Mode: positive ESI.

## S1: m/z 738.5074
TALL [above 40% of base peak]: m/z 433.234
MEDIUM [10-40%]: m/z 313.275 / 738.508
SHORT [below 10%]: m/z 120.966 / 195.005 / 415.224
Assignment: [M+Na]+ of C39H74NO8P; probably LNAPE 16:0/N-18:2, CCCCCC=CCC=CCCCCCCCC(=O)NCCOP(=O)(O)OCC(O)COC(=O)CCCCCCCCCCCCCCC or a near isomer. Estimated probability 0.75. tR 251 s. Energy setting: 30.
Structure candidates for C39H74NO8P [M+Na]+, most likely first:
- LNAPE 16:0/N-18:2, CCCCCC=CCC=CCCCCCCCC(=O)NCCOP(=O)(O)OCC(O)COC(=O)CCCCCCCCCCCCCCC, p=0.75
- none of these, p=0.25
Peaks:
- 195.005 = C3H9NaO6P+
- 313.275 = C19H37O3+
- 415.224 = C19H37NaO6P+
- 433.234 = C19H39NaO7P+
- 738.508 = C39H74NNaO8P+ (precursor)

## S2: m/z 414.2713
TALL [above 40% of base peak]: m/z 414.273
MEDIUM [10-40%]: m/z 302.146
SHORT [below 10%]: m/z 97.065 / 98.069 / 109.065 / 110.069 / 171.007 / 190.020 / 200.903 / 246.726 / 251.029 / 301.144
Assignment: Low-mass fragments fit 109.065 C7H9O+, 97.065 C6H9O+. tR 312 s. Energy setting: 30.

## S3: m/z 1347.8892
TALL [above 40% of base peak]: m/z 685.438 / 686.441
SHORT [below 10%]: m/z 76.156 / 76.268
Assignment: Ion formula C84H126NaO8P2+; adduct and structure open. This ion alone may not settle the call. Some main peaks are unassigned, so the spectrum may be mixed. tR 367 s. Energy setting: 30.

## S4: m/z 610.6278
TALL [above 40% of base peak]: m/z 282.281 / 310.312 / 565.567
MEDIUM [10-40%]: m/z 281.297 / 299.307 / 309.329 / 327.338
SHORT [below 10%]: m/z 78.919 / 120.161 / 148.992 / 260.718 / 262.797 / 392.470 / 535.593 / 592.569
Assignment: Formula candidates: C38H80N3O2+ 0.45. tR 399 s. Energy setting: 30.

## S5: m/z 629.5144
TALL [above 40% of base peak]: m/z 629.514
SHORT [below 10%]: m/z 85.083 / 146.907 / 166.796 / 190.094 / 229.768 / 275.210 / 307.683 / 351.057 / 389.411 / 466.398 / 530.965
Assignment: Ion formula C38H70NaO5+; adduct and structure open. This scan alone may not settle the call. tR 404 s. Energy setting: 30.

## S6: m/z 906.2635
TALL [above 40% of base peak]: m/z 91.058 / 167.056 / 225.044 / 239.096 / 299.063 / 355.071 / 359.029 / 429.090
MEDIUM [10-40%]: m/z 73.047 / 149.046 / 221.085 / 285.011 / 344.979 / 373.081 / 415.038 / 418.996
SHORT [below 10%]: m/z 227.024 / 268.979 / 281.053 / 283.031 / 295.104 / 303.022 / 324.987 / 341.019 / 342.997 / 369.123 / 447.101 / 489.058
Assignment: Reads as siloxane background ion. Estimated probability 0.95. tR 488 s. Energy setting: 30.

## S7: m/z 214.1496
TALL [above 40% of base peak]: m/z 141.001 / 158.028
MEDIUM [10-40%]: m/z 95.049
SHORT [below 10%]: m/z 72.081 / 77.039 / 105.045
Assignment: Unknown. The spectrum may be mixed. tR 491 s. Energy setting: 30.

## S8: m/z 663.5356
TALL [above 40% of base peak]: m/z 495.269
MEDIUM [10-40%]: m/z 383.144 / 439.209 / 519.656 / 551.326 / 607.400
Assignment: Ion formula C39H76KO5+; adduct and structure open. This ion alone may not settle the call. Some main peaks are unassigned, so the spectrum may be mixed. tR 495 s. Energy setting: 30.

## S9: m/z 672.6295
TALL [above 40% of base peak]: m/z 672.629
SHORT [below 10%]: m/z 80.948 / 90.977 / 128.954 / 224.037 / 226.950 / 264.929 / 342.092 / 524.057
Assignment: Reads as inorganic or metal-containing ion. Estimated probability 0.65. tR 504 s. Energy setting: 30.

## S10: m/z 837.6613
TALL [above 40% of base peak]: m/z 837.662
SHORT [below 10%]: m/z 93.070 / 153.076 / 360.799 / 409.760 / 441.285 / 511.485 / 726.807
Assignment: [M+Na]+ of C51H90O7; probably Sitoindoside I, CCCCCCCCCCCCCCCC(=O)OCC1OC(OC2CCC3(C)C(=CCC4C3CCC3(C)C(C(C)CCC(CC)C(C)C)CCC43)C2)C(O)C(O)C1O or a near isomer. Likely class: Steroids and steroid derivatives. This scan alone may not settle the call. Estimated probability 0.79. tR 509 s. Energy setting: 30.
Structure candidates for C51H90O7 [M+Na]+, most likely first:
- Sitoindoside I, CCCCCCCCCCCCCCCC(=O)OCC1OC(OC2CCC3(C)C(=CCC4C3CCC3(C)C(C(C)CCC(CC)C(C)C)CCC43)C2)C(O)C(O)C1O, p=0.24
- CCCCCCCCCCCCCCCC(=O)OC1C(OC2CCC3(C)C(=CCC4C3CCC3(C)C(C(C)CCC(CC)C(C)C)CCC43)C2)OC(CO)C(O)C1O, p=0.04
- CCCCCCCCCCCCCCCC(=O)OC1C(CO)OC(OC2CCC3(C)C(=CCC4C3CCC3(C)C(C(C)CCC(CC)C(C)C)CCC43)C2)C(O)C1O, p=0.03
- CCCCCCCCCCCCCCCC(=O)OC1C(O)C(CO)OC(OC2CCC3(C)C(=CCC4C3CCC3(C)C(C(C)CCC(CC)C(C)C)CCC43)C2)C1O, p=0.03
- CCC(CCC(C)C1CCC2C3CC=C4CC(OC5OC(COC(=O)CCCCCCCCCCCCC(C)C)C(O)C(O)C5O)CCC4(C)C3CCC12C)C(C)C, p=0.03
- none of these, p=0.63
Peaks:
- 93.070 = C7H9+
- 153.076 = C5H13O5+
- 441.285 = C22H42NaO7+
- 837.662 = C51H90NaO7+ (precursor)

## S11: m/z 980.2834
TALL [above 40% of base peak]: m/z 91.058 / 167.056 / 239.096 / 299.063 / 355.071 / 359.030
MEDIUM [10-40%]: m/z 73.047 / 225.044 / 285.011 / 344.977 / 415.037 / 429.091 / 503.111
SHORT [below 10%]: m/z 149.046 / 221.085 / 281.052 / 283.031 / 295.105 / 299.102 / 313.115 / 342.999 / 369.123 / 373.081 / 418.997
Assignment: Reads as siloxane background ion. Estimated probability 0.95. tR 517 s. Energy setting: 30.

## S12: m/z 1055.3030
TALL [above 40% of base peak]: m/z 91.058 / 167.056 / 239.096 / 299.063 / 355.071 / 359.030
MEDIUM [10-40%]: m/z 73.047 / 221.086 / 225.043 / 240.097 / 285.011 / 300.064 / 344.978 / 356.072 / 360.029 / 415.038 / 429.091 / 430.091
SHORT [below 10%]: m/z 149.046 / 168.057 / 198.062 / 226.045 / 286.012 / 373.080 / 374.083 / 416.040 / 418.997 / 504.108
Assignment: Reads as siloxane background ion. Estimated probability 0.95. tR 541 s. Energy setting: 30.

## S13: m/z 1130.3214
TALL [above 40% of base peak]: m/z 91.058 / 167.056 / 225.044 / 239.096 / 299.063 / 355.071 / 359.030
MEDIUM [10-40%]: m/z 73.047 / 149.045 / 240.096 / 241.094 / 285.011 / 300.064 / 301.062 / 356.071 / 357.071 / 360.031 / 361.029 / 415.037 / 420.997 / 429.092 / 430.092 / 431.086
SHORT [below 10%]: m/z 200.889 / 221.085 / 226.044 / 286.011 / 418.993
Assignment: Reads as siloxane background ion. Estimated probability 0.95. tR 566 s. Energy setting: 30.

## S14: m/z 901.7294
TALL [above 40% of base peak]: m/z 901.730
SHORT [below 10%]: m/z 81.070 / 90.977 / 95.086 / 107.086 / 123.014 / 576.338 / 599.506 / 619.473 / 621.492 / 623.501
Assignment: Ion formula probably C57H98NaO6+. tR 595 s. Energy setting: 30.
Peaks:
- 81.070 = C6H9+
- 95.086 = C7H11+
- 107.086 = C8H11+
- 599.506 = C39H67O4+
- 621.492 = C41H65O4+
- 901.730 = C57H98NaO6+ (precursor)

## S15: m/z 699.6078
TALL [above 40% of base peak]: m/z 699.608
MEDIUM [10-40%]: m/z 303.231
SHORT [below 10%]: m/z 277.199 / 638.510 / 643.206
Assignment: [M+Na]+ of C47H80O2; probably SE 29:1/18:2, CCCCCC=CCC=CCCCCCCCC(=O)OC1CCC2(C)C(=CCC3C2CCC2(C)C(C(C)CCC(CC)C(C)C)CCC32)C1 or a near isomer. Likely class: Steroids and steroid derivatives. This ion alone may not settle the call. Estimated probability 0.88. tR 654 s. Energy setting: 30.
Peaks:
- 303.231 = C18H32NaO2+
- 699.608 = C47H80NaO2+ (precursor)

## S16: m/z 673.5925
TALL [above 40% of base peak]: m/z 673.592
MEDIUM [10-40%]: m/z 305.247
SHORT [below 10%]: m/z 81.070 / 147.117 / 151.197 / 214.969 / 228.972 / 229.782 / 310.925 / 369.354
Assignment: Likely formula C45H78O2 ([M+Na]+, ion C45H78NaO2+). Likely class: Steroids and steroid derivatives. Estimated probability 0.79. tR 663 s. Energy setting: 30.
Peaks:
- 81.070 = C6H9+
- 147.117 = C11H15+
- 305.247 = C18H34NaO2+
- 673.592 = C45H78NaO2+ (precursor)

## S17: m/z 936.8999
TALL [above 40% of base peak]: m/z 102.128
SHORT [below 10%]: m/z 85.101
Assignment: Ion formula C59H118NO6+; adduct and structure open. Likely class: Glycerolipids. Estimated probability 0.99. tR 674 s. Energy setting: 30.
Peaks:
- 85.101 = C6H13+

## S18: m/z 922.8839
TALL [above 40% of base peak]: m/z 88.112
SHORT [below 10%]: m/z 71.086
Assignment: Ion formula probably C58H116NO6+. Estimated probability 0.83. tR 676 s. Energy setting: 30.

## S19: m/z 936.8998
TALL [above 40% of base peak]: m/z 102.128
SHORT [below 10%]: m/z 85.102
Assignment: Ion formula probably C59H118NO6+. Estimated probability 0.82. tR 677 s. Energy setting: 30.
Peaks:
- 85.102 = C6H13+

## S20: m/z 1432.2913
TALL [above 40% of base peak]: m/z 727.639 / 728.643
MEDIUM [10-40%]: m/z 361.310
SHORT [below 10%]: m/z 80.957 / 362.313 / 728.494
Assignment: Ion formula probably C98H168NaO4+. This ion alone may not settle the call. Some main peaks are unassigned, so the spectrum may be mixed. tR 689 s. Energy setting: 30.

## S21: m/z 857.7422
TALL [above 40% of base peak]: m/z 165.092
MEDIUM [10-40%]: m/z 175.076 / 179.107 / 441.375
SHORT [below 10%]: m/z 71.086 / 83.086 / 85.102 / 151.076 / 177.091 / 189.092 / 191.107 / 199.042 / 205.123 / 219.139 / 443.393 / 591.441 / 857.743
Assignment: Low-mass fragments fit 165.092 C10H13O2+, 151.076 C9H11O2+. tR 749 s. Energy setting: 30.

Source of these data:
MS platform: Thermo Q Exactive Plus Orbitrap
Study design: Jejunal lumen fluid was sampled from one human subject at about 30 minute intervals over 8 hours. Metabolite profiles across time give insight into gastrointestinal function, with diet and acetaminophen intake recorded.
Method: CSH, positive mode
Run type: pooled QC
This injection: material: Jejunum
Title: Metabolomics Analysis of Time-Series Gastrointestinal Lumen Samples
